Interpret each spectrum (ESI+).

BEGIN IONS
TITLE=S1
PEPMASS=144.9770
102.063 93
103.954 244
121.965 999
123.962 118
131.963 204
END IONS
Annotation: Likely inorganic or metal-containing ion. (p = 0.80). Retention 588 s.

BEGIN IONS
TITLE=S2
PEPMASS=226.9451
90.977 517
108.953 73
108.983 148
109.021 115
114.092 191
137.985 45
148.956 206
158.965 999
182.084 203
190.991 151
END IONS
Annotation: Likely inorganic or metal-containing ion. This scan alone may not settle the call. (p = 0.73). Retention 588 s.

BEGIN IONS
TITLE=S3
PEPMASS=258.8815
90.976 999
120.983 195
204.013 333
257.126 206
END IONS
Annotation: Likely inorganic or metal-containing ion. This scan alone may not settle the call. (p = 0.78). Retention 591 s.

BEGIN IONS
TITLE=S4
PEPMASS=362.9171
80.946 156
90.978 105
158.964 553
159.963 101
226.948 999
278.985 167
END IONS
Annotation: Likely inorganic or metal-containing ion. This scan alone may not settle the call. (p = 0.75). Retention 594 s.

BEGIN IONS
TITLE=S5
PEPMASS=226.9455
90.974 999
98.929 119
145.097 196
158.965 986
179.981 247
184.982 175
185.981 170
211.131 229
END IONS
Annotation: Likely inorganic or metal-containing ion. This scan alone may not settle the call. (p = 0.67). Retention 587 s.

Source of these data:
Source: Homo sapiens
Instrument: maXis
Method: C18 reverse phase, ESI positive, maXis
Extract: ethanol-water 1:1
Material: facial skin swab
Clinical group: healthy
Data set: Shiseido skin samples
Tags: skin, beauty products
